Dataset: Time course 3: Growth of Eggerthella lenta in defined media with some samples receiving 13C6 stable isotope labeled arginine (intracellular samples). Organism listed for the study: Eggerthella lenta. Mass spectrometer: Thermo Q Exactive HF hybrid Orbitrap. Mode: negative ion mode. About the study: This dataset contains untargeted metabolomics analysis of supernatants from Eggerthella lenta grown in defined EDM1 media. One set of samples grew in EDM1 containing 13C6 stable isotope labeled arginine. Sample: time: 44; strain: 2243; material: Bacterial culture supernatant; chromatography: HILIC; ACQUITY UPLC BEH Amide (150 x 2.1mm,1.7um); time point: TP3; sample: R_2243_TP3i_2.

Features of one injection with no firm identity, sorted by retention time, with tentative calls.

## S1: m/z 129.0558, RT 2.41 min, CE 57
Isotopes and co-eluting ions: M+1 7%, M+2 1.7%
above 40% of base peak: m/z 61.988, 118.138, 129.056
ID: The ion is C6H9O3-. This scan alone may not settle the call.

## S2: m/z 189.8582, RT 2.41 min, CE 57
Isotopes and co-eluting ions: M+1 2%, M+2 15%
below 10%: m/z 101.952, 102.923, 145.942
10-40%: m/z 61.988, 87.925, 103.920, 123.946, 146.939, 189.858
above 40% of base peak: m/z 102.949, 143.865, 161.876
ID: Likely inorganic or metal-containing ion.

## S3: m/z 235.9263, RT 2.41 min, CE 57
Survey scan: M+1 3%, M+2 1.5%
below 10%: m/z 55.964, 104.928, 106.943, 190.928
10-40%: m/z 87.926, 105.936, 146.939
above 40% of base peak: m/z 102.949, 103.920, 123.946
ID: Likely inorganic or metal-containing ion.

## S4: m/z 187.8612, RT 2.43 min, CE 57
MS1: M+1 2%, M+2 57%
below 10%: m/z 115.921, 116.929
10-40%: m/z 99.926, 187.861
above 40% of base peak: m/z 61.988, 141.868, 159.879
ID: Likely inorganic or metal-containing ion.

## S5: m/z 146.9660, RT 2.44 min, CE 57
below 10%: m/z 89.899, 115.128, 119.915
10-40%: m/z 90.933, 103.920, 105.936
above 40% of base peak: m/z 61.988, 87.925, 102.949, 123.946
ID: Likely inorganic or metal-containing ion. The spectrum may be mixed.

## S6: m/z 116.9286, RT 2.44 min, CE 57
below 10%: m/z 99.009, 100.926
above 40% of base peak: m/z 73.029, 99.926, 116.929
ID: No annotation. The spectrum may be mixed.

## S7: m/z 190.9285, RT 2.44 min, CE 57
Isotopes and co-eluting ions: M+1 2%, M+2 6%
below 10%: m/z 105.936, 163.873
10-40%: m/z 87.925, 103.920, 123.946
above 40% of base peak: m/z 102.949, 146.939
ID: Likely inorganic or metal-containing ion.

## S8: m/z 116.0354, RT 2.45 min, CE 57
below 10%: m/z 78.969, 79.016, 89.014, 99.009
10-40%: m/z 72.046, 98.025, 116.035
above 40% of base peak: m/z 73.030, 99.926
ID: The ion is C4H6NO3-. The spectrum may be mixed.
Peak assignments: 72.046 C3H6NO- loss of CO2; 73.030 C3H5O2- loss of HNCO; 98.025 C4H4NO2- loss of H2O; 99.009 C4H3O3- loss of NH3; 116.035 C4H6NO3- (precursor)

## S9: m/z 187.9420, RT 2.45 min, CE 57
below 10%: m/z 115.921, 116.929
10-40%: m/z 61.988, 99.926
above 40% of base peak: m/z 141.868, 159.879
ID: Likely inorganic or metal-containing ion. The spectrum may be mixed.

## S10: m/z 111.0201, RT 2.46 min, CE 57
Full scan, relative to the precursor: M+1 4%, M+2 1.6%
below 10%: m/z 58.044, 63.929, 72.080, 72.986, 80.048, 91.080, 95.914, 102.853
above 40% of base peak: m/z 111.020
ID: Tentative composition C4H3N2O2-.

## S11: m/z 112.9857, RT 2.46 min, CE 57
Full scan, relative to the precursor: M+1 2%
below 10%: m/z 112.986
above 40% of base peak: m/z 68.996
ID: Tentatively Trifluoroacetic acid, O=C(O)C(F)(F)F (C2HF3O2, [M-H]-). Class: Carboxylic acids and derivatives. This scan alone may not settle the call.
Peak assignments: 68.996 CF3- loss of CO2; 112.986 C2F3O2- (precursor)
Candidates for C2HF3O2 [M-H]-, with the chance of each: Trifluoroacetic acid, O=C(O)C(F)(F)F, p=0.68; 2,2-difluoro-2-hydroxyacetyl fluoride, O=C(F)C(O)(F)F, p=0.03; none of these, p=0.29

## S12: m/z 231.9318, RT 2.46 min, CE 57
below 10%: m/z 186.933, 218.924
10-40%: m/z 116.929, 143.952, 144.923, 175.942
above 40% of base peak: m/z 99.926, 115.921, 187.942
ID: Likely inorganic or metal-containing ion.

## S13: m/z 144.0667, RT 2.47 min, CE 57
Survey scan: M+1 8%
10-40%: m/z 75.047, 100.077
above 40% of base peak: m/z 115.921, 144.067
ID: Tentative composition C6H10NO3-. This scan alone may not settle the call.

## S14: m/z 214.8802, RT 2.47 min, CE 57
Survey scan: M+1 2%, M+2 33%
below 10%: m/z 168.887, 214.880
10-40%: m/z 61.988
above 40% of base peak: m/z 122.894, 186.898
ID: Likely inorganic or metal-containing ion.

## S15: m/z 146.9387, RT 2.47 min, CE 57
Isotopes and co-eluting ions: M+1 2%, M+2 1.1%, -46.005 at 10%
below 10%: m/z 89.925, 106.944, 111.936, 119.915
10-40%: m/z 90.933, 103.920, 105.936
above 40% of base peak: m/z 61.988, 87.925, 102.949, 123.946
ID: Likely inorganic or metal-containing ion.

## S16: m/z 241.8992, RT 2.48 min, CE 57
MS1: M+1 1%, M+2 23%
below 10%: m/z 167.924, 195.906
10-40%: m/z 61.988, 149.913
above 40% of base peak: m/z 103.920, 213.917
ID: Likely inorganic or metal-containing ion.

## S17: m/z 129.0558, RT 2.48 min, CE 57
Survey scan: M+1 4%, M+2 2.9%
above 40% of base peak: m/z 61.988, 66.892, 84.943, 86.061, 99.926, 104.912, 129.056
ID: Tentative composition C6H9O3-. Much of the strong signal is not assigned to this ion.

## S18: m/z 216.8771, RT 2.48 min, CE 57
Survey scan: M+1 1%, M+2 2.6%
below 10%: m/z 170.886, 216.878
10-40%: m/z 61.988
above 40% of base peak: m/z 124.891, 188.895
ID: Likely inorganic or metal-containing ion.

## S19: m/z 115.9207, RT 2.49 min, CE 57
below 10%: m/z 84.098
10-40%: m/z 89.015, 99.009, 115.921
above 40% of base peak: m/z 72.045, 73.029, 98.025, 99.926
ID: No confident match or formula. The spectrum may be mixed.
